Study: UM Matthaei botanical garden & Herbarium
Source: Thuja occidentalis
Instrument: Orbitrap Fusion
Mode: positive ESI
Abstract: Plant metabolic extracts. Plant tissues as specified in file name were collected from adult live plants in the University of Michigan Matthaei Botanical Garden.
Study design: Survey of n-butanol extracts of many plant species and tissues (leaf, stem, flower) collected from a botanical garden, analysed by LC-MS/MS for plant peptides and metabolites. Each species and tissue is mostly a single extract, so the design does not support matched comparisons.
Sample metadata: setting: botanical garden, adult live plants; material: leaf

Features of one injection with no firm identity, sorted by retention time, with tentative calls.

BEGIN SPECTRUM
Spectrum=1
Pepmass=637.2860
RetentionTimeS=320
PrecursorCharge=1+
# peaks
MZ=164.070|INT=2.5
MZ=235.107|INT=20.3 = C12H15N2O3+
MZ=259.107|INT=2.3
MZ=261.086|INT=3.7
MZ=305.112|INT=46.0 = C15H17N2O5+
MZ=329.113|INT=6.1 = C17H17N2O5+
MZ=331.091|INT=2.1
MZ=380.160|INT=15.0 = C21H22N3O4+
MZ=398.170|INT=88.0 = C21H24N3O5+
MZ=404.160|INT=7.4 = C23H22N3O4+
MZ=422.169|INT=9.0
MZ=426.202|INT=6.9 = C23H28N3O5+
MZ=432.154|INT=8.1
MZ=444.211|INT=3.0
MZ=450.165|INT=23.7 = C24H24N3O6+
MZ=452.179|INT=2.8
MZ=468.176|INT=100.0 = C24H26N3O7+
MZ=482.191|INT=2.1
MZ=589.265|INT=11.0 = C32H37N4O7+ loss of CH4O2
MZ=619.278|INT=6.3 = C33H39N4O8+ loss of H2O
MZ=637.292|INT=3.7 = precursor
END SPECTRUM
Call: Likely formula C33H40N4O9 ([M+H]+, ion C33H41N4O9+). A better scan would help confirm this.

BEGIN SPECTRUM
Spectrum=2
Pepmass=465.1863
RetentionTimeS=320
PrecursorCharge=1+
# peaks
MZ=85.029|INT=2.9
MZ=124.076|INT=11.9 = C7H10NO+
MZ=126.091|INT=5.9 = C7H12NO+
MZ=127.039|INT=2.7
MZ=134.060|INT=54.7 = C8H8NO+
MZ=138.091|INT=12.2 = C8H12NO+
MZ=160.039|INT=3.9
MZ=162.091|INT=2.8
MZ=163.075|INT=2.1
MZ=168.101|INT=2.3
MZ=178.050|INT=50.1 = C9H8NO3+
MZ=180.102|INT=9.5 = C10H14NO2+
MZ=192.102|INT=3.8
MZ=216.102|INT=7.5 = C13H14NO2+
MZ=234.112|INT=3.7
MZ=252.122|INT=8.9 = C13H18NO4+
MZ=267.112|INT=2.6
MZ=268.117|INT=2.3
MZ=270.133|INT=27.2 = C13H20NO5+
MZ=285.123|INT=31.8 = C16H17N2O3+
MZ=288.144|INT=100.0 = C13H22NO6+
MZ=303.050|INT=3.4
MZ=369.144|INT=6.9 = C20H21N2O5+ loss of C2H8O4
MZ=421.195|INT=3.4
MZ=429.163|INT=7.0
MZ=447.176|INT=25.2 = C22H27N2O8+ loss of H2O
MZ=465.186|INT=66.8 = precursor
END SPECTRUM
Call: Likely formula C22H28N2O9 ([M+H]+, ion C22H29N2O9+). A better scan would help confirm this.

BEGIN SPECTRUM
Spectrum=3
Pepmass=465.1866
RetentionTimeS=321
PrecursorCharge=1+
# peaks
MZ=124.076|INT=11.6 = C7H10NO+
MZ=126.091|INT=5.2 = C7H12NO+
MZ=134.060|INT=58.9 = C8H8NO+
MZ=138.091|INT=11.2 = C8H12NO+
MZ=160.039|INT=4.1 = C9H6NO2+
MZ=162.091|INT=2.5
MZ=168.102|INT=3.5
MZ=178.049|INT=49.2 = C9H8NO3+
MZ=180.102|INT=8.7 = C10H14NO2+
MZ=192.101|INT=4.0
MZ=204.102|INT=2.5
MZ=216.101|INT=5.6 = C13H14NO2+
MZ=234.112|INT=3.7
MZ=252.122|INT=10.3 = C13H18NO4+
MZ=267.112|INT=2.1
MZ=268.118|INT=2.2
MZ=270.133|INT=26.3 = C13H20NO5+
MZ=285.123|INT=33.6 = C16H17N2O3+
MZ=288.143|INT=100.0 = C13H22NO6+
MZ=369.143|INT=7.4 = C20H21N2O5+ loss of C2H8O4
MZ=421.196|INT=4.4 = C21H29N2O7+ loss of CO2
MZ=429.165|INT=7.5 = C22H25N2O7+ loss of 2 H2O
MZ=447.175|INT=29.2 = C22H27N2O8+ loss of H2O
MZ=465.186|INT=75.6 = precursor
END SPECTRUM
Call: Likely formula C22H28N2O9 ([M+H]+, ion C22H29N2O9+). A better scan would help confirm this.

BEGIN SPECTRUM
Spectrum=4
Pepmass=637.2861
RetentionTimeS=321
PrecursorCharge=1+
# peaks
MZ=164.070|INT=2.2
MZ=235.107|INT=29.5 = C12H15N2O3+
MZ=259.107|INT=3.8
MZ=261.086|INT=6.0
MZ=305.112|INT=68.1 = C15H17N2O5+
MZ=305.147|INT=3.6
MZ=329.112|INT=5.0 = C17H17N2O5+
MZ=331.094|INT=2.6
MZ=380.160|INT=13.0 = C21H22N3O4+
MZ=398.170|INT=98.7 = C21H24N3O5+
MZ=404.158|INT=6.6
MZ=422.170|INT=11.1 = C23H24N3O5+
MZ=426.201|INT=11.3
MZ=432.154|INT=8.4 = C24H22N3O5+
MZ=444.213|INT=3.8
MZ=450.165|INT=19.0 = C24H24N3O6+
MZ=468.176|INT=100.0 = C24H26N3O7+
MZ=539.263|INT=2.8
MZ=589.263|INT=12.6
MZ=607.277|INT=3.3
MZ=619.272|INT=7.0
MZ=637.290|INT=3.0 = precursor
END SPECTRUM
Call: Best ion formula, uncertain: C33H41N4O9+. A better scan would help confirm this.

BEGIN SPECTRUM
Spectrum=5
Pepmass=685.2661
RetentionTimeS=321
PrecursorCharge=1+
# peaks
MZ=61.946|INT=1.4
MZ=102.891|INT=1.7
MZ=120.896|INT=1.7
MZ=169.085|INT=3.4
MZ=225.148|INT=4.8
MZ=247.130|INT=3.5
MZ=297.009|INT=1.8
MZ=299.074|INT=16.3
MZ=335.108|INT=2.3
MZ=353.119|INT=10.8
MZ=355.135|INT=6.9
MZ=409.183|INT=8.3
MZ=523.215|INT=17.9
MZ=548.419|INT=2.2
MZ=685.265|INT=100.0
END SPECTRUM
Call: Losses from the precursor: C6H10O5 to 523.215. Formula candidates: C30H46NaO16+, score 0.17. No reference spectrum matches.

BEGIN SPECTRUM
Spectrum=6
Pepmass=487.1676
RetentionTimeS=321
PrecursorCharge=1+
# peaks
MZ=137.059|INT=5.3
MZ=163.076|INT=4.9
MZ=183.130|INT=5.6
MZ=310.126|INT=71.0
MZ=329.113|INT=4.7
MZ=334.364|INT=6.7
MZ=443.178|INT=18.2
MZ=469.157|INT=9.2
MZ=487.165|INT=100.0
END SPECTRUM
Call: Losses from the precursor: H2O to 469.157, CO2 to 443.178. Formula candidates: C19H27N4O11+, score 0.34. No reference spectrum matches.

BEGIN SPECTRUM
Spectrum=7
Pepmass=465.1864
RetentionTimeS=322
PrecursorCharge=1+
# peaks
MZ=121.101|INT=3.2
MZ=124.076|INT=10.7 = C7H10NO+
MZ=126.091|INT=3.7
MZ=134.060|INT=54.8 = C8H8NO+
MZ=138.091|INT=11.3 = C8H12NO+
MZ=160.039|INT=5.2 = C9H6NO2+
MZ=162.091|INT=5.7 = C10H12NO+
MZ=178.050|INT=47.1 = C9H8NO3+
MZ=180.101|INT=10.1 = C10H14NO2+
MZ=192.101|INT=3.8
MZ=216.101|INT=6.4 = C13H14NO2+
MZ=234.112|INT=4.8 = C13H16NO3+
MZ=252.123|INT=8.1 = C13H18NO4+
MZ=268.118|INT=3.2
MZ=270.133|INT=25.6 = C13H20NO5+
MZ=285.123|INT=40.1 = C16H17N2O3+
MZ=285.221|INT=5.6 = C20H29O+
MZ=288.144|INT=100.0 = C13H22NO6+
MZ=303.049|INT=9.0 = C15H11O7+
MZ=303.134|INT=13.6 = C16H19N2O4+
MZ=303.229|INT=5.3
MZ=319.045|INT=5.6 = C15H11O8+
MZ=369.144|INT=8.8 = C20H21N2O5+ loss of C2H8O4
MZ=421.094|INT=2.9
MZ=421.199|INT=3.2
MZ=429.166|INT=8.3 = C22H25N2O7+ loss of 2 H2O
MZ=447.175|INT=32.9 = C22H27N2O8+ loss of H2O
MZ=465.185|INT=77.1 = precursor
END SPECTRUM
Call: Likely formula C22H28N2O9 ([M+H]+, ion C22H29N2O9+). A better scan would help confirm this.

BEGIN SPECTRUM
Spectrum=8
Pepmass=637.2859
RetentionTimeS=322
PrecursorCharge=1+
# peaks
MZ=164.070|INT=8.5 = C9H10NO2+
MZ=235.107|INT=4.9 = C12H15N2O3+
MZ=263.102|INT=5.4 = C13H15N2O4+
MZ=287.103|INT=5.7 = C15H15N2O4+
MZ=289.083|INT=2.3
MZ=305.113|INT=100.0 = C15H17N2O5+
MZ=326.147|INT=2.0
MZ=329.113|INT=5.8 = C17H17N2O5+
MZ=331.091|INT=2.7
MZ=380.159|INT=12.8 = C21H22N3O4+
MZ=398.170|INT=60.9 = C21H24N3O5+
MZ=404.159|INT=7.0 = C23H22N3O4+
MZ=422.170|INT=11.6 = C23H24N3O5+
MZ=424.185|INT=2.8
MZ=426.201|INT=36.9 = C23H28N3O5+
MZ=432.155|INT=7.1 = C24H22N3O5+
MZ=444.212|INT=15.6 = C23H30N3O6+
MZ=450.165|INT=19.3 = C24H24N3O6+
MZ=452.180|INT=4.2
MZ=468.175|INT=82.0 = C24H26N3O7+
MZ=470.189|INT=5.7
MZ=539.263|INT=2.6
MZ=571.253|INT=2.2
MZ=589.263|INT=18.4 = C32H37N4O7+ loss of CH4O2
MZ=607.277|INT=4.9 = C32H39N4O8+ loss of CH2O
MZ=619.272|INT=4.5
END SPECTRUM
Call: Best ion formula, uncertain: C33H41N4O9+. A better scan would help confirm this.

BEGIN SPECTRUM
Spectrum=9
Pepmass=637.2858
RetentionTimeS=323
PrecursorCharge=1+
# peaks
MZ=147.064|INT=2.0
MZ=164.071|INT=7.6 = C9H10NO2+
MZ=235.107|INT=9.5 = C12H15N2O3+
MZ=259.106|INT=4.8
MZ=263.101|INT=4.4
MZ=305.112|INT=88.0 = C15H17N2O5+
MZ=329.113|INT=8.4 = C17H17N2O5+
MZ=331.091|INT=3.8
MZ=380.160|INT=14.6 = C21H22N3O4+
MZ=398.170|INT=80.3 = C21H24N3O5+
MZ=404.161|INT=7.9 = C23H22N3O4+
MZ=422.170|INT=16.7 = C23H24N3O5+
MZ=424.185|INT=2.9
MZ=426.201|INT=36.3 = C23H28N3O5+
MZ=432.154|INT=11.9 = C24H22N3O5+
MZ=444.211|INT=14.3
MZ=450.165|INT=30.8 = C24H24N3O6+
MZ=452.181|INT=5.7 = C24H26N3O6+
MZ=456.212|INT=4.4 = C24H30N3O6+
MZ=468.176|INT=100.0 = C24H26N3O7+
MZ=470.190|INT=4.0
MZ=482.190|INT=3.0
MZ=539.266|INT=2.7
MZ=571.257|INT=2.7
MZ=589.264|INT=19.8 = C32H37N4O7+ loss of CH4O2
MZ=607.277|INT=4.9 = C32H39N4O8+ loss of CH2O
MZ=619.270|INT=4.9
END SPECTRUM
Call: Likely formula C33H40N4O9 ([M+H]+, ion C33H41N4O9+). A better scan would help confirm this.

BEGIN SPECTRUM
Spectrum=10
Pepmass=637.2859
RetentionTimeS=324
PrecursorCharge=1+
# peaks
MZ=128.074|INT=4.5
MZ=164.070|INT=8.8
MZ=229.848|INT=4.5
MZ=235.107|INT=7.3 = C12H15N2O3+
MZ=259.106|INT=7.6
MZ=261.086|INT=8.4 = C13H13N2O4+
MZ=287.101|INT=5.3
MZ=305.113|INT=86.5 = C15H17N2O5+
MZ=331.091|INT=9.4 = C16H15N2O6+
MZ=380.160|INT=14.0 = C21H22N3O4+
MZ=398.170|INT=88.1 = C21H24N3O5+
MZ=398.220|INT=8.2
MZ=404.155|INT=9.1
MZ=422.170|INT=12.1 = C23H24N3O5+
MZ=426.202|INT=40.2 = C23H28N3O5+
MZ=432.152|INT=6.9
MZ=444.211|INT=7.1
MZ=450.165|INT=29.7 = C24H24N3O6+
MZ=452.178|INT=8.4
MZ=468.176|INT=100.0 = C24H26N3O7+
MZ=589.265|INT=17.4 = C32H37N4O7+ loss of CH4O2
MZ=619.276|INT=7.0 = C33H39N4O8+ loss of H2O
MZ=633.985|INT=4.9
END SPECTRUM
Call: Likely formula C33H40N4O9 ([M+H]+, ion C33H41N4O9+). Class: Tetrapyrroles and derivatives. A better scan would help confirm this.

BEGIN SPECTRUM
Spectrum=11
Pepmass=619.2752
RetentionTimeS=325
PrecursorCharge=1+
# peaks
MZ=82.934|INT=2.6
MZ=151.934|INT=3.0
MZ=235.108|INT=3.2
MZ=334.346|INT=6.5
MZ=334.381|INT=4.7
MZ=344.049|INT=3.2
MZ=373.027|INT=2.7
MZ=382.212|INT=20.3 = C22H28N3O3+
MZ=426.201|INT=64.2
MZ=452.179|INT=10.0
MZ=456.212|INT=100.0 = C24H30N3O6+
MZ=482.193|INT=20.2 = C25H28N3O7+
MZ=495.356|INT=3.1
MZ=511.197|INT=3.0
MZ=589.264|INT=12.1 = C32H37N4O7+ loss of CH2O
MZ=619.272|INT=41.8 = precursor
END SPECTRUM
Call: Best ion formula, uncertain: C33H39N4O8+. A better scan would help confirm this.

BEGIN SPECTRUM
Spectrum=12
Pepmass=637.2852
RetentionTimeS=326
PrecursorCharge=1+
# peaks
MZ=69.034|INT=6.5 = C4H5O+
MZ=85.029|INT=6.3 = C4H5O2+
MZ=109.029|INT=34.7 = C6H5O2+
MZ=115.039|INT=59.7 = C5H7O3+
MZ=127.039|INT=28.8 = C6H7O3+
MZ=163.148|INT=35.6 = C12H19+
MZ=164.070|INT=10.4 = C9H10NO2+
MZ=181.158|INT=41.2 = C12H21O+
MZ=199.169|INT=45.7 = C12H23O2+
MZ=235.108|INT=9.1 = C12H15N2O3+
MZ=261.086|INT=6.7 = C13H13N2O4+
MZ=263.104|INT=6.2 = C13H15N2O4+
MZ=287.102|INT=7.8 = C15H15N2O4+
MZ=305.113|INT=100.0 = C15H17N2O5+
MZ=307.189|INT=36.4 = C16H25N3O3+•
MZ=325.200|INT=40.4 = C16H27N3O4+•
MZ=334.315|INT=9.5
MZ=343.211|INT=45.6
MZ=398.167|INT=41.7
MZ=426.202|INT=50.6 = C23H28N3O5+
MZ=444.212|INT=13.4 = C23H30N3O6+
MZ=450.165|INT=10.3 = C24H24N3O6+
MZ=452.179|INT=10.9 = C21H28N2O9+•
MZ=468.175|INT=42.6 = C24H26N3O7+
MZ=470.191|INT=6.5 = C24H28N3O7+
MZ=550.273|INT=6.4
MZ=589.265|INT=19.5 = C32H37N4O7+ loss of CH4O2
MZ=637.288|INT=15.0 = precursor
END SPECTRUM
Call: Likely formula C33H40N4O9 ([M+H]+, ion C33H41N4O9+). A better scan would help confirm this.

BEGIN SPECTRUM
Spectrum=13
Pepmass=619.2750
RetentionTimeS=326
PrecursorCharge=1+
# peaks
MZ=230.089|INT=2.1
MZ=242.126|INT=2.1
MZ=261.086|INT=4.6 = C13H13N2O4+
MZ=269.146|INT=2.3
MZ=301.118|INT=4.7 = C16H17N2O4+
MZ=313.081|INT=2.6
MZ=316.755|INT=2.2
MZ=382.211|INT=18.6 = C22H28N3O3+
MZ=408.190|INT=4.1
MZ=426.201|INT=64.5 = C23H28N3O5+
MZ=426.259|INT=3.3
MZ=434.172|INT=4.2 = C24H24N3O5+
MZ=452.182|INT=32.2 = C24H26N3O6+
MZ=456.212|INT=100.0 = C24H30N3O6+
MZ=482.192|INT=15.2 = C25H28N3O7+
MZ=503.891|INT=2.7
MZ=589.268|INT=14.2 = C32H37N4O7+ loss of CH2O
MZ=619.275|INT=38.5 = precursor
END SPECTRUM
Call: Best ion formula, uncertain: C33H39N4O8+. A better scan would help confirm this.

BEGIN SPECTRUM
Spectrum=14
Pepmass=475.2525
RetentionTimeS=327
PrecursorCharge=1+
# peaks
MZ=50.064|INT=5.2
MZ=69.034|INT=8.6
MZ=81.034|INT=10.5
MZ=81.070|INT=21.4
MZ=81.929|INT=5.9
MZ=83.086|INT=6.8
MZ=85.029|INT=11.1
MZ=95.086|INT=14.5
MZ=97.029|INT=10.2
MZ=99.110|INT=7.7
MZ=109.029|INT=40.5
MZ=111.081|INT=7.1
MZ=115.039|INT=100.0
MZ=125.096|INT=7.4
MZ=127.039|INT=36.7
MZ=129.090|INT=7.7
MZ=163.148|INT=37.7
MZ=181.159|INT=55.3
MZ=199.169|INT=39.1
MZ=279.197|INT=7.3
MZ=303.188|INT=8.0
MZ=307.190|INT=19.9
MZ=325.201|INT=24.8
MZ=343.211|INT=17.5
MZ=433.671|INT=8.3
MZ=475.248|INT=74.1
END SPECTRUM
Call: Losses from the precursor: C5H8O4 to 343.211. By mass alone: 163.148 C12H19+, 115.039 C5H7O3+, 111.081 C7H11O+, 109.029 C6H5O2+, 97.029 C5H5O2+, 95.086 C7H11+, 85.029 C4H5O2+, 83.086 C6H11+, 81.070 C6H9+, 81.034 C5H5O+, 69.034 C4H5O+. Formula candidates: C23H39O10+, score 0.50. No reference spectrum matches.

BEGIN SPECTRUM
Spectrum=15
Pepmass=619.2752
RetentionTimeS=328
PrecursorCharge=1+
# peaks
MZ=164.070|INT=2.0
MZ=382.212|INT=22.0 = C22H28N3O3+
MZ=426.201|INT=63.3 = C23H28N3O5+
MZ=452.181|INT=7.2 = C24H26N3O6+
MZ=456.212|INT=100.0 = C24H30N3O6+
MZ=482.192|INT=11.1 = C25H28N3O7+
MZ=589.266|INT=10.7 = C32H37N4O7+ loss of CH2O
MZ=619.275|INT=39.9 = precursor
END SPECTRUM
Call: Best ion formula, uncertain: C33H39N4O8+. A better scan would help confirm this.
